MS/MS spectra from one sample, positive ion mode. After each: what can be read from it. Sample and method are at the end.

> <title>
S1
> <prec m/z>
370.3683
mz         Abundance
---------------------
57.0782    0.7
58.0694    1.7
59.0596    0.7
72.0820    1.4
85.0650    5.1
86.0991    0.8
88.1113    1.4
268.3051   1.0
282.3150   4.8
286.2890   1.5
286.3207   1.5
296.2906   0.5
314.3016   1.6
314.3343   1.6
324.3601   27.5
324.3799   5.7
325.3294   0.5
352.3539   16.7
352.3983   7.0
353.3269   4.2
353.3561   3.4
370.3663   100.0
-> Ion formula probably C23H48NO2+. Elutes at 5.4 min.

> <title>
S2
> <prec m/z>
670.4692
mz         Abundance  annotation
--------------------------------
119.0855   14.5       C9H11+
129.0540   1.0
135.0813   1.6
267.2675   1.8
385.3012   1.2
413.3246   5.1        C24H45O5+
515.3690   3.8
519.3646   3.4
533.3795   11.8
653.4396   100.0      C40H61O7+ loss of NH3
670.4661   61.5       precursor
-> Ion C40H64NO7+, likely [M+NH4]+ of C40H60O7; structure open. Estimated probability 0.79. Elutes at 5.4 min.
Candidates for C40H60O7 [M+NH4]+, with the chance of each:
30% CCCCCCCCCCCCCCCCCC(=O)OCC(O)C1OC(c2ccc(C)cc2)OC2COC(c3ccc(C)cc3)OC21
3% CCCCCCCCCCCCCCCCCC(=O)OCC(O)C1OC(c2ccc(C)c(C)c2)OC2COC(c3ccccc3)OC21 (in silico)
3% CCCCCCCCCCCCCCCC(=O)OCC(O)C1OC(c2ccc(CC)cc2)OC2COC(c3ccc(CC)cc3)OC21 (in silico)
64% other

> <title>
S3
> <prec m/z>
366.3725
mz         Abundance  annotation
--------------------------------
88.1129    100.0      C5H14N+
279.0945   3.1
331.3370   3.4
349.3491   5.8
366.3730   51.0       precursor
-> Ion formula probably C24H48NO+. A better scan would help confirm this. Estimated probability 0.73. Elutes at 5.4 min.

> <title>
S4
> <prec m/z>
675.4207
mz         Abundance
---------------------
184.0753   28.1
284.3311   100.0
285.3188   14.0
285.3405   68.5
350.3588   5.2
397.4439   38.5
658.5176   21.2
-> Ion formula probably C40H60NaO7+. Another ion of the same compound would help confirm this. Elutes at 5.4 min.

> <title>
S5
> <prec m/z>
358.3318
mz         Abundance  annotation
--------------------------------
58.0677    12.4
282.3150   100.0      C19H40N+ loss of C2H4O3
341.0931   1.2
358.3312   45.9       precursor
-> Ion formula probably C21H44NO3+. Estimated probability 0.69. Elutes at 5.5 min.

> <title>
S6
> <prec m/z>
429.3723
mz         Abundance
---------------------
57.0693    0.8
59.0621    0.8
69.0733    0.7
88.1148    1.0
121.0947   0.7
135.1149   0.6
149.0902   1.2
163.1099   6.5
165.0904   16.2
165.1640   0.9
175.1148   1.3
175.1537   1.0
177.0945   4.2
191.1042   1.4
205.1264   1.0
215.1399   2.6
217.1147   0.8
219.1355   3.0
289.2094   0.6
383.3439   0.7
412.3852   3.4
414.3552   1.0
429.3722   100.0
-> Composition C29H49O2+; not identified further. A better scan would help confirm this. Elutes at 5.5 min.

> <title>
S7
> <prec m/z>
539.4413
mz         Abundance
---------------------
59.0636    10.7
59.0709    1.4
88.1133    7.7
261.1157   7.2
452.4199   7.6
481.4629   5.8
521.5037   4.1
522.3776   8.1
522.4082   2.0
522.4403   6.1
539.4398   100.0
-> Ion formula probably C31H59N2O5+. Another ion of the same compound would help confirm this. Elutes at 5.5 min.

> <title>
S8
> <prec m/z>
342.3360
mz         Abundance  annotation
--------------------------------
58.0677    9.7
282.3151   86.4       C19H40N+ loss of C2H4O2
301.1404   35.9
324.3618   1.0
342.3376   100.0      precursor
-> Ion formula probably C21H44NO2+. Estimated probability 0.69. Elutes at 5.5 min.

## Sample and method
Organism or sample type: Mus musculus
Sample metadata: treatment: high-fat diet; time: 16 weeks of age; material: dorsal root ganglia; strain: C57BL/6
Study: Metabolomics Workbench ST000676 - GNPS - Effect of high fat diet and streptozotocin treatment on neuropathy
